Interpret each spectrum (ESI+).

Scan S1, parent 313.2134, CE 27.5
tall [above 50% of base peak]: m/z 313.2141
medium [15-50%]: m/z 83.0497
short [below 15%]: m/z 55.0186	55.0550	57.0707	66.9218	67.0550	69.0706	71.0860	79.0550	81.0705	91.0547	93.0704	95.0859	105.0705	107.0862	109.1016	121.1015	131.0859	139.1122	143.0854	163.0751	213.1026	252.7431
Fragments with one fitting formula: 139.1122 C9H15O+, 131.0859 C10H11+, 121.1015 C9H13+, 109.1016 C8H13+, 107.0862 C8H11+, 105.0705 C8H9+, 95.0859 C7H11+, 93.0704 C7H9+, 91.0547 C7H7+, 83.0497 C5H7O+, 71.0860 C5H11+.

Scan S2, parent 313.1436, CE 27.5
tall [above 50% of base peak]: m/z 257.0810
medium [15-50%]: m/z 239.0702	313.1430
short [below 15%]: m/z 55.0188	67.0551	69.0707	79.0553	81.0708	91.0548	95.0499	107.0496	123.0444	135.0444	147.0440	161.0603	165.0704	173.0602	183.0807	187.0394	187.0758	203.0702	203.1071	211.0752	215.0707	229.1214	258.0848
Tentatively CC(C)=CCc1c(O)cc(C=Cc2ccc(O)c(O)c2)cc1O or a related isomer (C19H20O4, [M+H]+).
Candidates for C19H20O4 [M+H]+, with the chance of each: CC(C)=CCc1c(O)cc(C=Cc2ccc(O)c(O)c2)cc1O 0.41; 4'-Prenyloxyresveratrol, CC(C)=CCc1c(O)cc(C=Cc2ccc(O)cc2O)cc1O 0.05; CC(C)=CCc1c(O)cc(O)cc1C=Cc1ccc(O)c(O)c1 0.04; something else 0.50
Fragment ions: 313.1430 precursor; 257.0810 C15H13O4+ (C4H8 lost); 239.0702 C15H11O3+ (C4H10O lost); 211.0752 C14H11O2+; 173.0602 C11H9O2+; 161.0603 C10H9O2+; 147.0440 C9H7O2+; 135.0444 C8H7O2+; 123.0444 C7H7O2+; 91.0548 C7H7+

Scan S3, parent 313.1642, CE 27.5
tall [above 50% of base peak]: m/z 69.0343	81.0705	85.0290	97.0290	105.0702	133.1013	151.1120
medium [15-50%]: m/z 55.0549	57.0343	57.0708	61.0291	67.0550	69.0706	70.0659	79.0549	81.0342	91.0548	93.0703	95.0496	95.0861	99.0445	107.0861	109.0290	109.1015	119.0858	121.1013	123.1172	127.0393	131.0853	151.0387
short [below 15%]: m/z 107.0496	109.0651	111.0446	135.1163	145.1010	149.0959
Precursor loses C6H10O5 to 151.1120, C6H12O6 to 133.1013. Fragments with one fitting formula: 151.1120 C10H15O+, 151.0387 C8H7O3+, 149.0959 C10H13O+, 145.1010 C11H13+, 133.1013 C10H13+, 131.0853 C10H11+, 127.0393 C6H7O3+, 123.1172 C9H15+, 121.1013 C9H13+, 119.0858 C9H11+, 111.0446 C6H7O2+, 109.1015 C8H13+, 109.0651 C7H9O+, 109.0290 C6H5O2+, 107.0861 C8H11+, 107.0496 C7H7O+, 105.0702 C8H9+, 99.0445 C5H7O2+, 97.0290 C5H5O2+, 95.0861 C7H11+, 95.0496 C6H7O+, 93.0703 C7H9+, 91.0548 C7H7+, 85.0290 C4H5O2+.

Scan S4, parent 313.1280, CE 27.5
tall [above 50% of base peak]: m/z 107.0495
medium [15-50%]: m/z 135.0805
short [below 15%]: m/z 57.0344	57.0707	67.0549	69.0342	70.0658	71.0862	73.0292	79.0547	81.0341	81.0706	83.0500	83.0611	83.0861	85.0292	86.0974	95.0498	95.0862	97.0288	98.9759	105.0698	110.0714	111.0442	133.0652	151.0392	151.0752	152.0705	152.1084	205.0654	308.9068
Ion C15H21O7+, likely [M+H]+ of C15H20O7; structure open.
Fragment ions: 151.0752 C9H11O2+; 151.0392 C8H7O3+; 135.0805 C9H11O+; 107.0495 C7H7O+; 97.0288 C5H5O2+; 85.0292 C4H5O2+; 79.0547 C6H7+; 69.0342 C4H5O+; 57.0707 C4H9+

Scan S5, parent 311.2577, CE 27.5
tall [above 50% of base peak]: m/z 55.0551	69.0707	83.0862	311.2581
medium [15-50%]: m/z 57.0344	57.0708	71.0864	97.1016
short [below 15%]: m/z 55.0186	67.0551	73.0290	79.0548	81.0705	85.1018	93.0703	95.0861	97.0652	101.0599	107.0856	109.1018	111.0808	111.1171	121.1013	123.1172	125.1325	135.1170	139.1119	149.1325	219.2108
A weak lead: MG 16:1, C19H36O4, [M+H-H2O]+.
Fragment ions: 311.2581 precursor; 149.1325 C11H17+; 139.1119 C9H15O+; 135.1170 C10H15+; 125.1325 C9H17+; 121.1013 C9H13+; 111.1171 C8H15+; 111.0808 C7H11O+; 107.0856 C8H11+; 97.1016 C7H13+; 97.0652 C6H9O+; 95.0861 C7H11+; 93.0703 C7H9+; 85.1018 C6H13+; 83.0862 C6H11+; 81.0705 C6H9+; 79.0548 C6H7+; 73.0290 C3H5O2+; 71.0864 C5H11+; 69.0707 C5H9+; 67.0551 C5H7+; 57.0708 C4H9+; 57.0344 C3H5O+; 55.0551 C4H7+; 55.0186 C3H3O+

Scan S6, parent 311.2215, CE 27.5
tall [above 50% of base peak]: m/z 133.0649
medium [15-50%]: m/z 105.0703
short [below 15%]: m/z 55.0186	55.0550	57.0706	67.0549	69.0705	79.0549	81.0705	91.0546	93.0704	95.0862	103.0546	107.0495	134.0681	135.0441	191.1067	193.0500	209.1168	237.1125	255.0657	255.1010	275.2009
Ion C18H31O4+, likely [M+H]+ of C18H30O4; structure open.
Fragment ions: 209.1168 C12H17O3+; 135.0441 C8H7O2+; 133.0649 C9H9O+; 107.0495 C7H7O+; 105.0703 C8H9+; 79.0549 C6H7+

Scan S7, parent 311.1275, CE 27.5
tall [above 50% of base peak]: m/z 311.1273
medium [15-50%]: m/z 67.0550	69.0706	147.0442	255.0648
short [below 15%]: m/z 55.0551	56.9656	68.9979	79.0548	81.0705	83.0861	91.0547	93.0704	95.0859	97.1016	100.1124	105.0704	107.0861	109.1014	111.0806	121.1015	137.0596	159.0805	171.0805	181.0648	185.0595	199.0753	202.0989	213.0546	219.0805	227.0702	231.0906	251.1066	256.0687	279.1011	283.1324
Ion C19H19O4+, likely [M+H]+ of C19H18O4; structure open.
Candidates for C19H18O4 [M+H]+, with the chance of each: Moracin C, CC(C)=CCc1c(O)cc(-c2cc3ccc(O)cc3o2)cc1O 0.35; moracin N, CC(C)=CCc1cc2cc(-c3cc(O)cc(O)c3)oc2cc1O 0.11; CC(C)=CCc1c(O)ccc2cc(-c3cc(O)cc(O)c3)oc12 0.10; CC(C)=CCc1cc(O)cc2cc(-c3cc(O)cc(O)c3)oc12 0.07; CC(C)=CCc1cc(O)cc2oc(-c3cc(O)cc(O)c3)cc12 0.07; something else 0.30
Fragment ions: 311.1273 precursor; 283.1324 C18H19O3+ (CO lost); 279.1011 C18H15O3+ (CH4O lost); 255.0648 C15H11O4+ (C4H8 lost); 251.1066 C17H15O2+ (C2H4O2 lost); 227.0702 C14H11O3+ (C5H8O lost); 219.0805 C16H11O+ (C3H8O3 lost); 213.0546 C13H9O3+ (C6H10O lost); 202.0989 C13H14O2+•; 199.0753 C13H11O2+; 185.0595 C12H9O2+; 181.0648 C13H9O+; 171.0805 C12H11O+; 159.0805 C11H11O+; 147.0442 C9H7O2+; 137.0596 C8H9O2+; 121.1015 C9H13+; 111.0806 C7H11O+; 109.1014 C8H13+; 107.0861 C8H11+; 105.0704 C8H9+; 97.1016 C7H13+; 95.0859 C7H11+; 93.0704 C7H9+; 91.0547 C7H7+; 83.0861 C6H11+; 81.0705 C6H9+; 79.0548 C6H7+; 69.0706 C5H9+; 68.9979 C3HO2+; 67.0550 C5H7+; 55.0551 C4H7+

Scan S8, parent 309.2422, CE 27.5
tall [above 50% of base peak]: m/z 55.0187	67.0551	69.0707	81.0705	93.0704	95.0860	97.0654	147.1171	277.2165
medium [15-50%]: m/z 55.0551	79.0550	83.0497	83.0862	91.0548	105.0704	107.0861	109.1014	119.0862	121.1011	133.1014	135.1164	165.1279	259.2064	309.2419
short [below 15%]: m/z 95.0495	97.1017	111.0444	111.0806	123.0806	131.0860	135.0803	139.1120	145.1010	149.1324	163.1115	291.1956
A weak lead: FA 18:3;O methyl ester, C19H32O3, [M+H]+.
Fragment ions: 309.2419 precursor; 277.2165 C18H29O2+ (CH4O lost); 259.2064 C18H27O+ (CH6O2 lost); 165.1279 C11H17O+; 163.1115 C11H15O+; 149.1324 C11H17+; 147.1171 C11H15+; 145.1010 C11H13+; 139.1120 C9H15O+; 135.1164 C10H15+; 135.0803 C9H11O+; 133.1014 C10H13+; 131.0860 C10H11+; 123.0806 C8H11O+; 121.1011 C9H13+; 119.0862 C9H11+; 111.0806 C7H11O+; 111.0444 C6H7O2+; 109.1014 C8H13+; 107.0861 C8H11+; 105.0704 C8H9+; 97.1017 C7H13+; 97.0654 C6H9O+; 95.0860 C7H11+; 95.0495 C6H7O+; 93.0704 C7H9+; 91.0548 C7H7+; 83.0862 C6H11+; 83.0497 C5H7O+; 81.0705 C6H9+; 79.0550 C6H7+; 69.0707 C5H9+; 67.0551 C5H7+; 55.0551 C4H7+; 55.0187 C3H3O+

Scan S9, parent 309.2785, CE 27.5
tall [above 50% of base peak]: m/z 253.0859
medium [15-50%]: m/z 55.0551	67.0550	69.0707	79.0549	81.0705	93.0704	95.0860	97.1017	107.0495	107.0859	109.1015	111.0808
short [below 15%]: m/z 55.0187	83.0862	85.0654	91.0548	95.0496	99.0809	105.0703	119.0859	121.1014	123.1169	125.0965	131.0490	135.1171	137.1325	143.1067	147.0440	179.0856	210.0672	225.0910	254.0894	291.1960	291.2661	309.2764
The ion is C20H37O2+.
Fragment ions: 309.2764 precursor; 143.1067 C8H15O2+; 137.1325 C10H17+; 135.1171 C10H15+; 125.0965 C8H13O+; 123.1169 C9H15+; 121.1014 C9H13+; 119.0859 C9H11+; 111.0808 C7H11O+; 109.1015 C8H13+; 107.0859 C8H11+; 107.0495 C7H7O+; 105.0703 C8H9+; 99.0809 C6H11O+; 97.1017 C7H13+; 95.0860 C7H11+; 95.0496 C6H7O+; 93.0704 C7H9+; 91.0548 C7H7+; 85.0654 C5H9O+; 83.0862 C6H11+; 81.0705 C6H9+; 79.0549 C6H7+; 69.0707 C5H9+; 67.0550 C5H7+; 55.0551 C4H7+; 55.0187 C3H3O+

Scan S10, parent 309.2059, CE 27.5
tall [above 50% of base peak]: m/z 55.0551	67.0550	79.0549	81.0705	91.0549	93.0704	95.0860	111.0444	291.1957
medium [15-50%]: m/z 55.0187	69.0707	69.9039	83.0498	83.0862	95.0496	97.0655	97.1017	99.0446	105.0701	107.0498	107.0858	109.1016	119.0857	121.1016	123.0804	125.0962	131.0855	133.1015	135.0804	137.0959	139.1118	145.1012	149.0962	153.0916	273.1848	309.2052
A weak lead: FA 18:4;O2, C18H28O4, [M+H]+.
Fragment ions: 309.2052 precursor; 291.1957 C18H27O3+ (H2O lost); 273.1848 C18H25O2+ (2 H2O lost); 153.0916 C9H13O2+; 149.0962 C10H13O+; 145.1012 C11H13+; 139.1118 C9H15O+; 137.0959 C9H13O+; 135.0804 C9H11O+; 133.1015 C10H13+; 131.0855 C10H11+; 125.0962 C8H13O+; 123.0804 C8H11O+; 121.1016 C9H13+; 119.0857 C9H11+; 111.0444 C6H7O2+; 109.1016 C8H13+; 107.0858 C8H11+; 107.0498 C7H7O+; 105.0701 C8H9+; 99.0446 C5H7O2+; 97.1017 C7H13+; 97.0655 C6H9O+; 95.0860 C7H11+; 95.0496 C6H7O+; 93.0704 C7H9+; 91.0549 C7H7+; 83.0862 C6H11+; 83.0498 C5H7O+; 81.0705 C6H9+; 79.0549 C6H7+; 69.0707 C5H9+; 67.0550 C5H7+; 55.0551 C4H7+; 55.0187 C3H3O+

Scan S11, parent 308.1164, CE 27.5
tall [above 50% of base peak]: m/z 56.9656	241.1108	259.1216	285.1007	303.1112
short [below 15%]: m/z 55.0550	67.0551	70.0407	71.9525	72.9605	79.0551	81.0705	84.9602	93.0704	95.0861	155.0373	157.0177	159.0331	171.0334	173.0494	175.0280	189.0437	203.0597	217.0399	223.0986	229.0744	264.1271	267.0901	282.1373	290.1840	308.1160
Probably not a sample metabolite as such: calcium adduct ion, CaC14H22NO4+.

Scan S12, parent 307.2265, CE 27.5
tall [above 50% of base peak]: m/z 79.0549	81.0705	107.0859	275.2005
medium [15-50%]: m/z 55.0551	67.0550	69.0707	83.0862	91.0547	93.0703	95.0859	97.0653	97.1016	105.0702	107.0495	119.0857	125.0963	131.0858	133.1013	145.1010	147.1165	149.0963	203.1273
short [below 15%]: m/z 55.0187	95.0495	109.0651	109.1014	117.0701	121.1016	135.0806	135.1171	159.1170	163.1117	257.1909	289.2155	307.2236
A weak lead: FA 18:4;O methyl ester, C19H30O3, [M+H]+.
Fragment ions: 307.2236 precursor; 275.2005 C18H27O2+ (CH4O lost); 257.1909 C18H25O+ (CH6O2 lost); 163.1117 C11H15O+; 159.1170 C12H15+; 149.0963 C10H13O+; 147.1165 C11H15+; 145.1010 C11H13+; 135.1171 C10H15+; 135.0806 C9H11O+; 133.1013 C10H13+; 131.0858 C10H11+; 125.0963 C8H13O+; 121.1016 C9H13+; 119.0857 C9H11+; 117.0701 C9H9+; 109.1014 C8H13+; 109.0651 C7H9O+; 107.0859 C8H11+; 107.0495 C7H7O+; 105.0702 C8H9+; 97.1016 C7H13+; 97.0653 C6H9O+; 95.0859 C7H11+; 95.0495 C6H7O+; 93.0703 C7H9+; 91.0547 C7H7+; 83.0862 C6H11+; 81.0705 C6H9+; 79.0549 C6H7+; 69.0707 C5H9+; 67.0550 C5H7+; 55.0551 C4H7+; 55.0187 C3H3O+

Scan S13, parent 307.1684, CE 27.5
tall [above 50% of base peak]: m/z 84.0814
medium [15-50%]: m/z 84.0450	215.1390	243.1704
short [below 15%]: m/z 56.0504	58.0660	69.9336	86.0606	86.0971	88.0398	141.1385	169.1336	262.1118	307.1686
Candidate ion formulas, none certain: C13H27N2O4S+ (score 0.80, explains 74%). If right, neutral C13H26N2O4S, [M+H]+. If C13H27N2O4S+: main product ions: 243.1704 C12H23N2O3+, 215.1390 C10H19N2O3+, 169.1336 C9H17N2O+, 141.1385 C8H17N2+, 86.0971 C5H12N+, 86.0606 C4H8NO+, 84.0814 C5H10N+, 84.0450 C4H6NO+, 58.0660 C3H8N+.

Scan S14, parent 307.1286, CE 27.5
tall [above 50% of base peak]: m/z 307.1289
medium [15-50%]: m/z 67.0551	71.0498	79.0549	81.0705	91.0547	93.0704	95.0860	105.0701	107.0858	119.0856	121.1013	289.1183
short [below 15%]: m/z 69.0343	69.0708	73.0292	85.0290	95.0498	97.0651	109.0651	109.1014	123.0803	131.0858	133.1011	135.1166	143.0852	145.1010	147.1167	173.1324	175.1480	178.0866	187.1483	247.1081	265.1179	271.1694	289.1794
Ion formula probably C15H19N2O5+. The call may need more than this one scan.
Fragment ions: 307.1289 precursor; 289.1183 C15H17N2O4+ (H2O lost); 265.1179 C13H17N2O4+ (C2H2O lost); 247.1081 C13H15N2O3+ (C2H4O2 lost); 187.1483 C14H19+; 178.0866 C10H12NO2+; 175.1480 C13H19+; 173.1324 C13H17+; 147.1167 C11H15+; 145.1010 C11H13+; 143.0852 C11H11+; 135.1166 C10H15+; 133.1011 C10H13+; 131.0858 C10H11+; 123.0803 C8H11O+; 121.1013 C9H13+; 119.0856 C9H11+; 109.1014 C8H13+; 109.0651 C7H9O+; 107.0858 C8H11+; 105.0701 C8H9+; 97.0651 C6H9O+; 95.0860 C7H11+; 95.0498 C6H7O+; 93.0704 C7H9+; 91.0547 C7H7+; 85.0290 C4H5O2+; 81.0705 C6H9+; 79.0549 C6H7+; 73.0292 C3H5O2+; 71.0498 C4H7O+; 69.0708 C5H9+; 69.0343 C4H5O+; 67.0551 C5H7+

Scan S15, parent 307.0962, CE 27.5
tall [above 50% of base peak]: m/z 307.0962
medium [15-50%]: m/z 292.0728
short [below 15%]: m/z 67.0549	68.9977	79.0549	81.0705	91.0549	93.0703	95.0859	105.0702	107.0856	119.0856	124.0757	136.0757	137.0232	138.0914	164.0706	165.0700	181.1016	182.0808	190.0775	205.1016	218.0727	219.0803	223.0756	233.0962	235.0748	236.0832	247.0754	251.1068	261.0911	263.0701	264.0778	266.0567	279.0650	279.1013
Ion C19H15O4+, likely [M+H]+ of C19H14O4; structure open.
Candidates for C19H14O4 [M+H]+, with the chance of each: 1,6,6-trimethylnaphtho[1,2-g][1]benzofuran-7,10,11-trione, Cc1coc2c1C(=O)C(=O)c1c-2ccc2c1C=CC(=O)C2(C)C 0.16; CC1=CCc2c1cc1c(c2C)C(=O)c2cc(O)cc(O)c2C1=O (in silico) 0.04; something else 0.80
Fragment ions: 307.0962 precursor; 292.0728 C18H12O4+•; 279.1013 C18H15O3+ (CO lost); 279.0650 C17H11O4+ (C2H4 lost); 264.0778 C17H12O3+•; 263.0701 C17H11O3+ (C2H4O lost); 261.0911 C18H13O2+ (CH2O2 lost); 251.1068 C17H15O2+ (C2O2 lost); 247.0754 C17H11O2+ (C2H4O2 lost); 236.0832 C16H12O2+•; 235.0748 C16H11O2+ (C3H4O2 lost); 233.0962 C17H13O+ (C2H2O3 lost); 223.0756 C15H11O2+ (C4H4O2 lost); 219.0803 C16H11O+ (C3H4O3 lost); 218.0727 C16H10O+•; 205.1016 C16H13+; 165.0700 C13H9+; 137.0232 C7H5O3+; 105.0702 C8H9+; 93.0703 C7H9+; 91.0549 C7H7+; 79.0549 C6H7+; 68.9977 C3HO2+; 67.0549 C5H7+

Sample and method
Study organism: Morus alba
MS platform: Q Exactive
Dataset: Reference metabolome of Morus alba, several tissues, redundant spectra removed
